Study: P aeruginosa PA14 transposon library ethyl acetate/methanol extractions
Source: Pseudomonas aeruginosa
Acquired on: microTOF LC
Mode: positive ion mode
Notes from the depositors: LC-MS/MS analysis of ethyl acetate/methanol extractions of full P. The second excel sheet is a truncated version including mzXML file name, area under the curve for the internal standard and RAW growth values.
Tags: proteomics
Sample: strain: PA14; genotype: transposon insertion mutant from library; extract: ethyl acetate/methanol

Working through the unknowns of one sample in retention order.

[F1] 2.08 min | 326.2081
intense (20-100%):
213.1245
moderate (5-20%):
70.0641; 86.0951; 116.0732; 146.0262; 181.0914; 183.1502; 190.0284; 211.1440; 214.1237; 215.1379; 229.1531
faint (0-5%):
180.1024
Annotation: Tentatively Ile-Pro-Pro, CCC(C)C(N)C(=O)N1CCCC1C(=O)N1CCCC1C(=O)O or a related isomer (C16H27N3O4, [M+H]+). Likely class: Polypeptides. (p = 0.51).
Peak formulas, by exact mass: m/z 229.1531 C11H21N2O3+ | m/z 215.1379 C10H19N2O3+ | m/z 214.1237 C14H16NO+ | m/z 213.1245 C10H17N2O3+ | m/z 211.1440 C11H19N2O2+ | m/z 183.1502 C10H19N2O+ | m/z 180.1024 C10H14NO2+ | m/z 86.0951 C5H12N+ | m/z 70.0641 C4H8N+
Ranked candidates for C16H27N3O4 [M+H]+: Ile-Pro-Pro, CCC(C)C(N)C(=O)N1CCCC1C(=O)N1CCCC1C(=O)O: 0.37 | Leu-Pro-Pro, CC(C)CC(N)C(=O)N1CCCC1C(=O)N1CCCC1C(=O)O: 0.30 | none of these: 0.33

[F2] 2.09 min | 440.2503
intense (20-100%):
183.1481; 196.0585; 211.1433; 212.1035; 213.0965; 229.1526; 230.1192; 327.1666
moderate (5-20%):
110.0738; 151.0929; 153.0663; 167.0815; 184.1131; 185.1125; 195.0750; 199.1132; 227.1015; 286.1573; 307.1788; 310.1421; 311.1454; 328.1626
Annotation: Ion C20H34N5O6+, likely [M+H]+ of C20H33N5O6; structure open. This scan alone may not settle the call. (p = 0.89).
Peak formulas, by exact mass: m/z 311.1454 C16H23O6+ | m/z 230.1192 C14H16NO2+ | m/z 229.1526 C11H21N2O3+ | m/z 227.1015 C10H15N2O4+ | m/z 213.0965 C8H13N4O3+ | m/z 212.1035 C9H14N3O3+ | m/z 211.1433 C11H19N2O2+ | m/z 199.1132 C14H15O+ | m/z 184.1131 C13H14N+ | m/z 183.1481 C10H19N2O+ | m/z 167.0815 C8H11N2O2+ | m/z 153.0663 C7H9N2O2+
Ranked candidates for C20H33N5O6 [M+H]+: CCC(C)C(N)C(=O)N1CCCC1C(=O)NC(CC(N)=O)C(=O)N1CCCC1C(=O)O (in silico): 0.05 | CC(C)CC(N)C(=O)N1CCCC1C(=O)NC(CC(N)=O)C(=O)N1CCCC1C(=O)O (in silico): 0.05 | none of these: 0.90

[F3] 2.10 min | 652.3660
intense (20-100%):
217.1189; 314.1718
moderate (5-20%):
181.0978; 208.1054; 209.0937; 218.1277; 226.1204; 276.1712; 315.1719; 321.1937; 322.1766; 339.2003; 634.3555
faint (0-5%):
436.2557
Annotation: Ion C30H50N7O9+, likely [M+H]+ of C30H49N7O9; structure open. (p = 0.90).
Peak formulas, by exact mass: m/z 634.3555 C30H48N7O8+ | m/z 276.1712 C15H22N3O2+ | m/z 218.1277 C12H16N3O+ | m/z 181.0978 C9H13N2O2+
Ranked candidates for C30H49N7O9 [M+H]+: CC(C)CC(NC(=O)C1CCCN1C(=O)C(N)CCC(N)=O)C(=O)N1CCCC1C(=O)N1CCCC1C(=O)NC(C(=O)O)C(C)O (in silico): 0.13 | none of these: 0.87

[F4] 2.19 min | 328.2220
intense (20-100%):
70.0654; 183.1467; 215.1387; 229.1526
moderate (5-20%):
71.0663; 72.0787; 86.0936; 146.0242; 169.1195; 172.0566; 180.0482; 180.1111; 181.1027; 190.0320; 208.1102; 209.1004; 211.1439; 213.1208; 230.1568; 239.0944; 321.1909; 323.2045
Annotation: Ion C16H30N3O4+, likely [M+H]+ of C16H29N3O4; structure open. (p = 0.93).
Peak formulas, by exact mass: m/z 229.1526 C11H21N2O3+ | m/z 215.1387 C10H19N2O3+ | m/z 213.1208 C10H17N2O3+ | m/z 211.1439 C11H19N2O2+ | m/z 181.1027 C14H13+ | m/z 70.0654 C4H8N+
Ranked candidates for C16H29N3O4 [M+H]+: Diprotin B, CC(C)CC(NC(=O)C1CCCN1C(=O)C(N)C(C)C)C(=O)O: 0.14 | CCC(C)C(NC(=O)C1CCCN1C(=O)C(N)C(C)C)C(=O)O: 0.10 | none of these: 0.76

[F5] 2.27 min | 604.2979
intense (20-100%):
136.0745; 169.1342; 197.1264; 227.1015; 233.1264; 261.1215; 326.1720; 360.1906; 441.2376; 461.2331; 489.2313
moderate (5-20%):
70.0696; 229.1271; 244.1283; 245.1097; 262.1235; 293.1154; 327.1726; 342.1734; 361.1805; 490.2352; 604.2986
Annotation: Tentatively beta-casochemotide-1, CC(C)C(NC(=O)C1CCCN1C(=O)C(N)Cc1ccc(O)cc1)C(=O)NC(CCC(=O)O)C(=O)N1CCCC1C(=O)O or a related isomer (C29H41N5O9, [M+H]+). Likely class: Polypeptides. This scan alone may not settle the call. (p = 0.51).
Peak formulas, by exact mass: m/z 604.2986 C29H42N5O9+ precursor | m/z 489.2313 C24H33N4O7+ | m/z 461.2331 C24H33N2O7+ | m/z 361.1805 C24H25O3+ | m/z 244.1283 C10H18N3O4+ | m/z 229.1271 C9H17N4O3+ | m/z 227.1015 C10H15N2O4+ | m/z 169.1342 C9H17N2O+ | m/z 136.0745 C8H10NO+
Ranked candidates for C29H41N5O9 [M+H]+: beta-casochemotide-1, CC(C)C(NC(=O)C1CCCN1C(=O)C(N)Cc1ccc(O)cc1)C(=O)NC(CCC(=O)O)C(=O)N1CCCC1C(=O)O: 0.37 | none of these: 0.63

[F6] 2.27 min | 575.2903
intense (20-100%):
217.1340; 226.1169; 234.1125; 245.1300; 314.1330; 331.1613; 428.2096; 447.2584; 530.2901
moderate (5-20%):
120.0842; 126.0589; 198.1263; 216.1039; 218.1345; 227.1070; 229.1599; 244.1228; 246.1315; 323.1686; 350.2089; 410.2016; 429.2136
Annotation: Likely NC(=O)CCC(NC(=O)C1CCCN1C(=O)C1CCCN1C(=O)C(N)Cc1ccccc1)C(=O)NC(CO)C(=O)O or a close isomer (C27H38N6O8, [M+H]+). This scan alone may not settle the call. (p = 0.72).
Peak formulas, by exact mass: m/z 244.1228 C5H18N5O6+ | m/z 234.1125 C13H16NO3+ | m/z 229.1599 C16H21O+ | m/z 227.1070 C15H15O2+ | m/z 217.1340 C13H17N2O+ | m/z 216.1039 C13H14NO2+ | m/z 198.1263 C14H16N+
Ranked candidates for C27H38N6O8 [M+H]+: NC(=O)CCC(NC(=O)C1CCCN1C(=O)C1CCCN1C(=O)C(N)Cc1ccccc1)C(=O)NC(CO)C(=O)O: 0.72 | none of these: 0.28

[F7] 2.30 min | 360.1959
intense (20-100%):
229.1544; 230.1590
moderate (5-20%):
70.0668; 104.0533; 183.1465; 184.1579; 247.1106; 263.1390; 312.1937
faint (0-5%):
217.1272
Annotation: Ion formula probably C16H30N3O4S+. (p = 0.58).
Peak formulas, by exact mass: m/z 263.1390 C14H19N2O3+ | m/z 247.1106 C10H19N2O3S+ | m/z 229.1544 C11H21N2O3+ | m/z 217.1272 C11H21O2S+ | m/z 104.0533 C4H10NS+ | m/z 70.0668 C4H8N+
Ranked candidates for C16H29N3O4S [M+H]+: Met-Pro-Ile, CCC(C)C(NC(=O)C1CCCN1C(=O)C(N)CCSC)C(=O)O: 0.24 | CSCCC(N)C(=O)N1CCC(C(=O)NC(C(=O)O)C(C)C)CC1: 0.21 | Met-Pro-Leu, CSCCC(N)C(=O)N1CCCC1C(=O)NC(CC(C)C)C(=O)O: 0.05 | CSCCC(N)C(=O)NCC1CCC(C(=O)NC(C)C(=O)O)CC1: 0.04 | none of these: 0.46

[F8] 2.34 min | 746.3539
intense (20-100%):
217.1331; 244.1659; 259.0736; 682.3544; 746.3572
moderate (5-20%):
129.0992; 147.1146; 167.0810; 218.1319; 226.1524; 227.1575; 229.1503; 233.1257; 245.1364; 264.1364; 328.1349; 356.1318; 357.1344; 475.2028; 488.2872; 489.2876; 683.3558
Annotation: Ion C35H52N7O9S+, likely [M+H]+ of C35H51N7O9S; structure open. Likely class: Polypeptides. (p = 0.82).
Peak formulas, by exact mass: m/z 746.3572 C35H52N7O9S+ precursor | m/z 244.1659 C11H22N3O3+ | m/z 229.1503 C10H21N4S+ | m/z 218.1319 C9H20N3OS+ | m/z 217.1331 C13H17N2O+ | m/z 167.0810 C8H11N2O2+ | m/z 147.1146 C6H15N2O2+
Ranked candidates for C35H51N7O9S [M+H]+: CS(=O)CCC(NC(=O)C1CCC(=O)N1)C(=O)N1CCCC1C(=O)NC(Cc1ccccc1)C(=O)N1CCCC1C(=O)NC(CCCCN)C(=O)O (in silico): 0.19 | none of these: 0.81

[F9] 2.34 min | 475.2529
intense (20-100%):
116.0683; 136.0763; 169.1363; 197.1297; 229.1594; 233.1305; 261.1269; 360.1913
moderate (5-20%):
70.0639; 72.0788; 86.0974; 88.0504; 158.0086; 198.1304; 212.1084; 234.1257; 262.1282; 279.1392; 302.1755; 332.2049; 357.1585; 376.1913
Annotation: Ion C24H35N4O6+, likely [M+H]+ of C24H34N4O6; structure open. This scan alone may not settle the call. (p = 0.80).
Peak formulas, by exact mass: m/z 360.1913 C19H26N3O4+ | m/z 332.2049 C16H30NO6+ | m/z 302.1755 C18H24NO3+ | m/z 279.1392 C19H19O2+ | m/z 261.1269 C19H17O+ | m/z 229.1594 C16H21O+ | m/z 212.1084 C14H14NO+ | m/z 197.1297 C10H17N2O2+ | m/z 158.0086 C5H4NO5+ | m/z 136.0763 C8H10NO+ | m/z 86.0974 C5H12N+ | m/z 70.0639 C4H8N+
Ranked candidates for C24H34N4O6 [M+H]+: CC(C)C(N)C(=O)N1CCCC1C(=O)NC(Cc1ccc(O)cc1)C(=O)N1CCCC1C(=O)O (in silico): 0.14 | none of these: 0.86

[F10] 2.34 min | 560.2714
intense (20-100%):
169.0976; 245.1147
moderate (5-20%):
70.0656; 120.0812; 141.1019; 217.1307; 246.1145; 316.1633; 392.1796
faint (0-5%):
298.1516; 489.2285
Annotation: Likely CC(N)C(=O)N1CCCC1C(=O)NC(Cc1ccccc1)C(=O)N1CCCC1C(=O)NC(CCC(=O)O)C(=O)O or a close isomer (C27H37N5O8, [M+H]+). Likely class: Polypeptides. (p = 0.77).
Peak formulas, by exact mass: m/z 217.1307 C8H17N4O3+ | m/z 169.0976 C8H13N2O2+ | m/z 141.1019 C7H13N2O+ | m/z 120.0812 C8H10N+ | m/z 70.0656 C4H8N+
Ranked candidates for C27H37N5O8 [M+H]+: CC(N)C(=O)N1CCCC1C(=O)NC(Cc1ccccc1)C(=O)N1CCCC1C(=O)NC(CCC(=O)O)C(=O)O: 0.77 | none of these: 0.23

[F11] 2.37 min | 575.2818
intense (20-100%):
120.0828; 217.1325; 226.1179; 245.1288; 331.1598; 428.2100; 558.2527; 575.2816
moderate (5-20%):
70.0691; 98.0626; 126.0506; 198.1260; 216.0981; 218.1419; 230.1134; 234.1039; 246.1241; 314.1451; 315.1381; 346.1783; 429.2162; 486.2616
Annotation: Likely NC(=O)CCC(NC(=O)C1CCCN1C(=O)C1CCCN1C(=O)C(N)Cc1ccccc1)C(=O)NC(CO)C(=O)O or a close isomer (C27H38N6O8, [M+H]+). Likely class: Polypeptides. (p = 0.72).
Peak formulas, by exact mass: m/z 575.2816 C27H39N6O8+ precursor | m/z 558.2527 C27H36N5O8+ | m/z 486.2616 C26H36N3O6+ | m/z 314.1451 C12H20N5O5+ | m/z 246.1241 C13H16N3O2+ | m/z 245.1288 C14H17N2O2+ | m/z 234.1039 C15H12N3+ | m/z 230.1134 C9H16N3O4+ | m/z 226.1179 C10H16N3O3+ | m/z 217.1325 C13H17N2O+ | m/z 216.0981 C8H14N3O4+
Ranked candidates for C27H38N6O8 [M+H]+: NC(=O)CCC(NC(=O)C1CCCN1C(=O)C1CCCN1C(=O)C(N)Cc1ccccc1)C(=O)NC(CO)C(=O)O: 0.72 | none of these: 0.28

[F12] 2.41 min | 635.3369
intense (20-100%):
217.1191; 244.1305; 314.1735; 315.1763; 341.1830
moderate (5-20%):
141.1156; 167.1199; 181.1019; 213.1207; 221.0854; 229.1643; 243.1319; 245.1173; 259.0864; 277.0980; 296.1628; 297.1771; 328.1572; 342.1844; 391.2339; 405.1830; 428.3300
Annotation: Ion formula probably C30H47N6O9+. This scan alone may not settle the call. (p = 0.69).
Peak formulas, by exact mass: m/z 428.3300 C26H42N3O2+ | m/z 405.1830 C17H29N2O9+ | m/z 297.1771 C10H25N4O6+ | m/z 229.1643 C10H21N4O2+ | m/z 221.0854 C6H13N4O5+ | m/z 213.1207 C5H17N4O5+ | m/z 181.1019 C14H13+

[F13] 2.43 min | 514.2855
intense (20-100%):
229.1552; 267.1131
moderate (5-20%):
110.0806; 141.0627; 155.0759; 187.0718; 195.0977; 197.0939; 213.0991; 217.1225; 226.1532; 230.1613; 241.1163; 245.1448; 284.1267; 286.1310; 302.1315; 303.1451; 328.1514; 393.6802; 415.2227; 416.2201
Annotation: Ion formula probably C23H40N5O8+. This scan alone may not settle the call. (p = 0.82).
Peak formulas, by exact mass: m/z 416.2201 C22H30N3O5+ | m/z 328.1514 C14H22N3O6+ | m/z 303.1451 C14H23O7+ | m/z 286.1310 C13H20NO6+ | m/z 284.1267 C12H18N3O5+ | m/z 267.1131 C16H15N2O2+ | m/z 229.1552 C11H21N2O3+ | m/z 217.1225 C14H17O2+ | m/z 195.0977 C6H15N2O5+ | m/z 187.0718 C7H11N2O4+

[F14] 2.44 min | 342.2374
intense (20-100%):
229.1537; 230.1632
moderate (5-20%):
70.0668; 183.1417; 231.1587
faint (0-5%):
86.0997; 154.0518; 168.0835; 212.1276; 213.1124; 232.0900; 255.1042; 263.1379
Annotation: Tentatively diprotin A, CCC(C)C(N)C(=O)N1CCCC1C(=O)NC(C(=O)O)C(C)CC or a related isomer (C17H31N3O4, [M+H]+). (p = 0.58).
Peak formulas, by exact mass: m/z 230.1632 C14H20N3+ | m/z 229.1537 C11H21N2O3+ | m/z 213.1124 C11H17O4+ | m/z 212.1276 C11H18NO3+ | m/z 70.0668 C4H8N+
Ranked candidates for C17H31N3O4 [M+H]+: diprotin A, CCC(C)C(N)C(=O)N1CCCC1C(=O)NC(C(=O)O)C(C)CC: 0.35 | Ile-Pro-Leu, CCC(C)C(N)C(=O)N1CCCC1C(=O)NC(CC(C)C)C(=O)O: 0.04 | CCC(C)C(N)C(=O)N1CCC(C(=O)NC(C(=O)O)C(C)C)CC1: 0.03 | none of these: 0.58

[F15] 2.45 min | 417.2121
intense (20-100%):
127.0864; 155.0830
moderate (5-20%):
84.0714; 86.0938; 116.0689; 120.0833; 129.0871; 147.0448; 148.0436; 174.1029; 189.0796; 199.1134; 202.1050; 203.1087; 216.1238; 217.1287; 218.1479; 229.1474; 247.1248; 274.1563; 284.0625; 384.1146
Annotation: Ion C21H29N4O5+, likely [M+H]+ of C21H28N4O5; structure open. Likely class: Polypeptides. This scan alone may not settle the call. (p = 0.89).
Peak formulas, by exact mass: m/z 229.1474 C13H17N4+ | m/z 218.1479 C9H20N3O3+ | m/z 217.1287 C8H17N4O3+ | m/z 216.1238 C10H18NO4+ | m/z 203.1087 C13H15O2+ | m/z 199.1134 C14H15O+ | m/z 174.1029 C10H12N3+ | m/z 155.0830 C7H11N2O2+ | m/z 147.0448 C9H7O2+ | m/z 127.0864 C6H11N2O+
Ranked candidates for C21H28N4O5 [M+H]+: NCC(=O)N1CCCC1C(=O)NC(Cc1ccccc1)C(=O)N1CCCC1C(=O)O (in silico): 0.12 | none of these: 0.88

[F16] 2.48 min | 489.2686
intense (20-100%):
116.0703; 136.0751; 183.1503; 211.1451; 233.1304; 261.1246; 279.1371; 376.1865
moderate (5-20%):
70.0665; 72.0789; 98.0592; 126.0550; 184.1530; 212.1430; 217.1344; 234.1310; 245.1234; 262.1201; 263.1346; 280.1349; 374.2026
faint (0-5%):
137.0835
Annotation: Tentatively CC(C)CC(N)C(=O)N1CCCC1C(=O)NC(Cc1ccc(O)cc1)C(=O)N1CCCC1C(=O)O or a related isomer (C25H36N4O6, [M+H]+). Likely class: Polypeptides. (p = 0.52).
Peak formulas, by exact mass: m/z 280.1349 C18H18NO2+ | m/z 263.1346 C9H19N4O5+ | m/z 245.1234 C9H17N4O4+ | m/z 217.1344 C13H17N2O+ | m/z 212.1430 C15H18N+ | m/z 211.1451 C11H19N2O2+ | m/z 183.1503 C10H19N2O+ | m/z 136.0751 C8H10NO+ | m/z 126.0550 C6H8NO2+ | m/z 116.0703 C5H10NO2+ | m/z 98.0592 C5H8NO+ | m/z 72.0789 C4H10N+ | m/z 70.0665 C4H8N+
Ranked candidates for C25H36N4O6 [M+H]+: CC(C)CC(N)C(=O)N1CCCC1C(=O)NC(Cc1ccc(O)cc1)C(=O)N1CCCC1C(=O)O: 0.34 | CCC(C)C(N)C(=O)N1CCCC1C(=O)NC(Cc1ccc(O)cc1)C(=O)N1CCCC1C(=O)O (in silico): 0.06 | none of these: 0.60

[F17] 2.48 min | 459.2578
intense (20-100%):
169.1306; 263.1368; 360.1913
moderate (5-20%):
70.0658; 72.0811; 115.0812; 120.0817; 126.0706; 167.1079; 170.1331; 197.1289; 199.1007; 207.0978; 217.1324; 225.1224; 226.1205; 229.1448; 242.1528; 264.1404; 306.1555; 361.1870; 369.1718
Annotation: Ion formula probably C24H35N4O5+. This scan alone may not settle the call. (p = 0.72).
Peak formulas, by exact mass: m/z 369.1718 C22H25O5+ | m/z 360.1913 C19H26N3O4+ | m/z 242.1528 C16H20NO+ | m/z 225.1224 C11H17N2O3+ | m/z 217.1324 C13H17N2O+ | m/z 207.0978 C7H15N2O5+ | m/z 197.1289 C10H17N2O2+ | m/z 167.1079 C10H15O2+ | m/z 120.0817 C8H10N+ | m/z 72.0811 C4H10N+ | m/z 70.0658 C4H8N+
Ranked candidates for C24H34N4O5 [M+H]+: CC(C)C(N)C(=O)N1CCCC1C(=O)N1CCCC1C(=O)NC(Cc1ccccc1)C(=O)O (in silico): 0.07 | CC(C)C(NC(=O)C1CCCN1)C(=O)N1CCCC1C(=O)NC(Cc1ccccc1)C(=O)O (in silico): 0.03 | none of these: 0.90

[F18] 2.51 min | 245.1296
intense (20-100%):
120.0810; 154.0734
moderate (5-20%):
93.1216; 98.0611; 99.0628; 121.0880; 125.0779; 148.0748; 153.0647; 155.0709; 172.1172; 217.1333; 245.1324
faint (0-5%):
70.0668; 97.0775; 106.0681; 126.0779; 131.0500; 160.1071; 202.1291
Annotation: Likely cyclo(L-Phe-D-Pro), O=C1NC(Cc2ccccc2)C(=O)N2CCCC12 or a close isomer (C14H16N2O2, [M+H]+). This scan alone may not settle the call. (p = 0.73).
Peak formulas, by exact mass: m/z 217.1333 C13H17N2O+ | m/z 153.0647 C7H9N2O2+ | m/z 148.0748 C9H10NO+ | m/z 131.0500 C9H7O+ | m/z 120.0810 C8H10N+ | m/z 98.0611 C5H8NO+ | m/z 97.0775 C5H9N2+ | m/z 70.0668 C4H8N+
Ranked candidates for C14H16N2O2 [M+H]+: cyclo(L-Phe-D-Pro), O=C1NC(Cc2ccccc2)C(=O)N2CCCC12: 0.40 | none of these: 0.60

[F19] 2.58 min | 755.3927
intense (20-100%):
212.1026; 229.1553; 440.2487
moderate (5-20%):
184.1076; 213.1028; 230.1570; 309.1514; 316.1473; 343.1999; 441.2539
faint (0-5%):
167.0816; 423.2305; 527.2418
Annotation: Ion C33H55N8O12+, likely [M+H]+ of C33H54N8O12; structure open. (p = 0.89).
Peak formulas, by exact mass: m/z 229.1553 C11H21N2O3+ | m/z 213.1028 C13H13N2O+ | m/z 212.1026 C9H14N3O3+ | m/z 184.1076 C8H14N3O2+ | m/z 167.0816 C8H11N2O2+

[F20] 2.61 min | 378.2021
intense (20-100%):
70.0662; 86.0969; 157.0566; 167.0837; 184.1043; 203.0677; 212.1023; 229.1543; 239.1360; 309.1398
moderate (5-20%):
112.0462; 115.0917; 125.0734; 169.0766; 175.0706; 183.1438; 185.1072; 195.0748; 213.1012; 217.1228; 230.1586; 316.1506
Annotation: Likely magnesium adduct ion: MgC18H30N2O5+. (p = 0.60)

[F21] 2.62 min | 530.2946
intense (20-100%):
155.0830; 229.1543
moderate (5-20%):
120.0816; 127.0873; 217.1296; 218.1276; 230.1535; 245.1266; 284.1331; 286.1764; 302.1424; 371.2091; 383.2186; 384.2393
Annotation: Ion formula probably C27H40N5O6+. This scan alone may not settle the call. (p = 0.64).
Peak formulas, by exact mass: m/z 384.2393 C21H30N5O2+ | m/z 302.1424 C11H20N5O5+ | m/z 286.1764 C13H24N3O4+ | m/z 284.1331 C11H18N5O4+ | m/z 230.1535 C15H20NO+ | m/z 229.1543 C11H21N2O3+ | m/z 218.1276 C12H16N3O+ | m/z 217.1296 C8H17N4O3+ | m/z 155.0830 C7H11N2O2+ | m/z 127.0873 C6H11N2O+ | m/z 120.0816 C8H10N+
Ranked candidates for C27H39N5O6 [M+H]+: CCC(C)C(NC(=O)C1CCCN1C(=O)CNC(=O)C1CCCN1C(=O)C(N)Cc1ccccc1)C(=O)O: 0.20 | CC(C)CC(NC(=O)C1CCCN1C(=O)CNC(=O)C1CCCN1C(=O)C(N)Cc1ccccc1)C(=O)O (in silico): 0.04 | none of these: 0.76

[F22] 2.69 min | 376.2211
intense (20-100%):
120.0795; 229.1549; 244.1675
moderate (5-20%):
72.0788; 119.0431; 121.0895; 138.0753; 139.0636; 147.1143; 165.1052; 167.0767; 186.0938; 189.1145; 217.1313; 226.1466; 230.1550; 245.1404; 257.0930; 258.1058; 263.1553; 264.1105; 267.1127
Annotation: Ion formula probably C20H30N3O4+. (p = 0.58).
Peak formulas, by exact mass: m/z 263.1553 C18H19N2+ | m/z 230.1550 C15H20NO+ | m/z 229.1549 C11H21N2O3+ | m/z 147.1143 C6H15N2O2+ | m/z 138.0753 C4H12NO4+ | m/z 120.0795 C8H10N+
Ranked candidates for C20H29N3O4 [M+H]+: Phe-Pro-Ile, CCC(C)C(NC(=O)C1CCCN1C(=O)C(N)Cc1ccccc1)C(=O)O: 0.38 | CC(C)C(NC(=O)C1CCN(C(=O)C(N)Cc2ccccc2)CC1)C(=O)O: 0.05 | none of these: 0.57
